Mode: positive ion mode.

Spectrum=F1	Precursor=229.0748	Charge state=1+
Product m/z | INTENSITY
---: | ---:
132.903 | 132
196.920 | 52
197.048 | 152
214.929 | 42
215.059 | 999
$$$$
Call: Likely metal adduct ion. Elutes at 469 s.

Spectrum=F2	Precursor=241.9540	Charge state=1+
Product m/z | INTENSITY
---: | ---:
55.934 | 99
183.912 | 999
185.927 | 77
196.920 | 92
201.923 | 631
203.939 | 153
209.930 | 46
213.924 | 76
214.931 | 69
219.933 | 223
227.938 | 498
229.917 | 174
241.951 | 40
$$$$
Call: Likely inorganic or metal-containing ion. Elutes at 469 s.

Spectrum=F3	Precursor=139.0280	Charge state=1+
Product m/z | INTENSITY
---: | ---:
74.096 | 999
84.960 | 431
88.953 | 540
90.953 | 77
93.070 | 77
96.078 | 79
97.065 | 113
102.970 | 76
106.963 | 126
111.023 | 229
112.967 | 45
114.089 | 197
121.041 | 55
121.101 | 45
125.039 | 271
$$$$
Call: Formula: undetermined. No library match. Elutes at 469 s.

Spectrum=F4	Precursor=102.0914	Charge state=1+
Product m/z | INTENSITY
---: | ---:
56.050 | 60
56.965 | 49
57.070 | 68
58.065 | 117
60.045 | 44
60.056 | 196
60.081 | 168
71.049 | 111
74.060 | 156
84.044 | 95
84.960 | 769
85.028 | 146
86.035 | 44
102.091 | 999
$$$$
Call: Tentative composition C5H12NO+. Elutes at 469 s.

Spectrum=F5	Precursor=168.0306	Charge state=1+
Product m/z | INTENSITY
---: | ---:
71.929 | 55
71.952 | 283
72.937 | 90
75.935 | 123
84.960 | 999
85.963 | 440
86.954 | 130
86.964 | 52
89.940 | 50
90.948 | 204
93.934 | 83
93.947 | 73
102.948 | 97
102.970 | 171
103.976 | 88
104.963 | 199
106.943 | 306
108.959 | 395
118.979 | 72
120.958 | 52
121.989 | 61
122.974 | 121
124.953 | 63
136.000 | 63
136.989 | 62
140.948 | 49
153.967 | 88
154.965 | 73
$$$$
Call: Likely inorganic or metal-containing ion. Elutes at 470 s.

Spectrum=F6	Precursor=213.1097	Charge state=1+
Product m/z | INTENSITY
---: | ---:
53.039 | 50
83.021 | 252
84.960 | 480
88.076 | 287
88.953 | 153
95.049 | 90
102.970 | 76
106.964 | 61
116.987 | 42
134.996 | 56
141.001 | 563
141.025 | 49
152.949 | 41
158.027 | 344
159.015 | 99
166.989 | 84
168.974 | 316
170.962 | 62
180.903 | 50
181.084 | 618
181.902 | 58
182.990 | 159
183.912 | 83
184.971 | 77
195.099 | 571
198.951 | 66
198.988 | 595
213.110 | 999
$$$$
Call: Tentative composition C9H18NaO4+. The call may need more than this one scan. Much of the strong signal is not assigned to this ion. Elutes at 470 s.

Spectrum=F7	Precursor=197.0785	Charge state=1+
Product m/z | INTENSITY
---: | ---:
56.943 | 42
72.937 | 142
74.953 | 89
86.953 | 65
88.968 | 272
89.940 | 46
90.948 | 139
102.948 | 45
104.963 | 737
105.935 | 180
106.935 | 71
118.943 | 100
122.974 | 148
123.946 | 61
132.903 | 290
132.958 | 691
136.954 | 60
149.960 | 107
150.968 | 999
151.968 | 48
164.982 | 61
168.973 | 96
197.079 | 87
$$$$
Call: Likely inorganic or metal-containing ion. Elutes at 470 s.

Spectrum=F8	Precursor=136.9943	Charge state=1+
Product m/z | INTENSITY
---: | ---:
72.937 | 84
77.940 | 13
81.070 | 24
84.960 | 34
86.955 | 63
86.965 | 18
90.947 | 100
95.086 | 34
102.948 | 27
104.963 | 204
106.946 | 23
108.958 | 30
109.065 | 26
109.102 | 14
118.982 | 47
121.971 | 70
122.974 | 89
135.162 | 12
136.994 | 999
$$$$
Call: Likely inorganic or metal-containing ion. Elutes at 470 s.

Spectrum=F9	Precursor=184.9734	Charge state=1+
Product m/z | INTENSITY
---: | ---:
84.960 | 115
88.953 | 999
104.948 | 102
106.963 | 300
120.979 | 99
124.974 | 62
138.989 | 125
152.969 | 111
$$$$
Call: Likely inorganic or metal-containing ion. Elutes at 470 s.

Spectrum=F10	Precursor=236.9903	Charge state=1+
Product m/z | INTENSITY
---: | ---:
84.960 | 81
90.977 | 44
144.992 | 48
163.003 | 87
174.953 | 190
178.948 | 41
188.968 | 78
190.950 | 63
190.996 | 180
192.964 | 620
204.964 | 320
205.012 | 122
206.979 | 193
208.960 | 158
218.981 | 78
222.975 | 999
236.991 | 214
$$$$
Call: Likely inorganic or metal-containing ion. Elutes at 470 s.

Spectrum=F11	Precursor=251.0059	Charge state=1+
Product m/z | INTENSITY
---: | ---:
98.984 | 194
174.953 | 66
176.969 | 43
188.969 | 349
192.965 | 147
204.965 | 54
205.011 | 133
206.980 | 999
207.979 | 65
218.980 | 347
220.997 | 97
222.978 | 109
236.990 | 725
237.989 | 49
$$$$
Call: Likely inorganic or metal-containing ion. Elutes at 471 s.

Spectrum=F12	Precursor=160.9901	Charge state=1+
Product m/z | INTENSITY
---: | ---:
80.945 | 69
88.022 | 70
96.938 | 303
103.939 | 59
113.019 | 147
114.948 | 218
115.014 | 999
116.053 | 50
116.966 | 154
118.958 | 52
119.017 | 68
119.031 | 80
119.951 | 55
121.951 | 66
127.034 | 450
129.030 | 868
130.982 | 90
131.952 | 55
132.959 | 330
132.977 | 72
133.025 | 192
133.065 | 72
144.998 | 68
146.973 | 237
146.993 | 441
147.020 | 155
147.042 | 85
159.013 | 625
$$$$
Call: Probably not a sample metabolite as such: magnesium adduct ion, MgC7H5OS+. Elutes at 471 s.

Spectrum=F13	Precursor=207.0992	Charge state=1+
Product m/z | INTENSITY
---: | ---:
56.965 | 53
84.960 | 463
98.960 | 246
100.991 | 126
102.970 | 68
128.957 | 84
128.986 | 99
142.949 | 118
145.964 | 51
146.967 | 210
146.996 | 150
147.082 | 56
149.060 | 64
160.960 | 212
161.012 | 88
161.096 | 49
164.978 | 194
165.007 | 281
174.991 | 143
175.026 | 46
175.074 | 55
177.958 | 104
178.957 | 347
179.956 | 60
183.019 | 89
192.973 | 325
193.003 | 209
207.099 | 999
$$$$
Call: Mass differences fit CH4O to 175.074. Formula: undetermined. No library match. Elutes at 471 s.

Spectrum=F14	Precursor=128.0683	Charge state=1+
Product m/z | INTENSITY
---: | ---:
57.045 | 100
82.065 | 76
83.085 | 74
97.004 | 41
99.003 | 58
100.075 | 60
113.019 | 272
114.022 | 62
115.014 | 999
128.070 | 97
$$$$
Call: The ion is C4H11NNaO2+. Another ion of the same compound would help confirm this. Much of the strong signal is not assigned to this ion. Elutes at 471 s.

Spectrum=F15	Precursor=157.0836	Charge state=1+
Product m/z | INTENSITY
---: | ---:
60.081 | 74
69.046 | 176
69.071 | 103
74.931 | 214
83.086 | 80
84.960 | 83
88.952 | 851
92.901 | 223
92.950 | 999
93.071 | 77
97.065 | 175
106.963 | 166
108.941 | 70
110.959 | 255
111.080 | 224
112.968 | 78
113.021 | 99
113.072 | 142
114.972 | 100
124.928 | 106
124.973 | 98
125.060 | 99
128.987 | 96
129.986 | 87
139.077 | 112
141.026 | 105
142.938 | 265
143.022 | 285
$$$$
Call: Tentative composition C6H14NaO3+. The call may need more than this one scan. Elutes at 472 s.

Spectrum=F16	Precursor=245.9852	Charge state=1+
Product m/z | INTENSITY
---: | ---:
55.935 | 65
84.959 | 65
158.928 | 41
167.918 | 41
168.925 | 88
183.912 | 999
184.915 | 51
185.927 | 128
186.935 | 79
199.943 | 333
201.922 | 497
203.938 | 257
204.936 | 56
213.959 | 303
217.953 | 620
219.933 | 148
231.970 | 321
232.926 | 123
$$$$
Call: Likely inorganic or metal-containing ion. Elutes at 472 s.

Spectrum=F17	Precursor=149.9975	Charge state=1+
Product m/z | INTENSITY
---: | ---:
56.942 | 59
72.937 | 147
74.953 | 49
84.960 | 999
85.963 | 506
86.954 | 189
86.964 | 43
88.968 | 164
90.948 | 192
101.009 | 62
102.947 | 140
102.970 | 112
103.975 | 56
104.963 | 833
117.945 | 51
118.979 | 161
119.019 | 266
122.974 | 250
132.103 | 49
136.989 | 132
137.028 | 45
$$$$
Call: Likely inorganic or metal-containing ion. Elutes at 472 s.

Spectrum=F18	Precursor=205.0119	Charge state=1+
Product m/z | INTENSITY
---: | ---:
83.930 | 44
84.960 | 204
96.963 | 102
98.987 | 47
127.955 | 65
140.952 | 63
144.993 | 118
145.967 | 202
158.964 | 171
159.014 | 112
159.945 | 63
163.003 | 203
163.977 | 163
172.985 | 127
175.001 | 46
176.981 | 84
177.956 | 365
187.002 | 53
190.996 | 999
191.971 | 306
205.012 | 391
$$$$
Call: Likely inorganic or metal-containing ion. Elutes at 472 s.

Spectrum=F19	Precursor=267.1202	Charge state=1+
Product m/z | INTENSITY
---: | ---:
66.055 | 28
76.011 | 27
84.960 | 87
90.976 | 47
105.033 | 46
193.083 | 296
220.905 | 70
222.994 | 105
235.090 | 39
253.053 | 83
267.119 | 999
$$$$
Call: Tentative composition C12H20NaO5+. Elutes at 472 s.

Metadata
Organism or sample type: Mus musculus
MS platform: Q Exactive HF
Study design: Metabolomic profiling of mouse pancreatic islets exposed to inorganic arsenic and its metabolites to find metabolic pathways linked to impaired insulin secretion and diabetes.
This injection: material: pancreatic islets
Data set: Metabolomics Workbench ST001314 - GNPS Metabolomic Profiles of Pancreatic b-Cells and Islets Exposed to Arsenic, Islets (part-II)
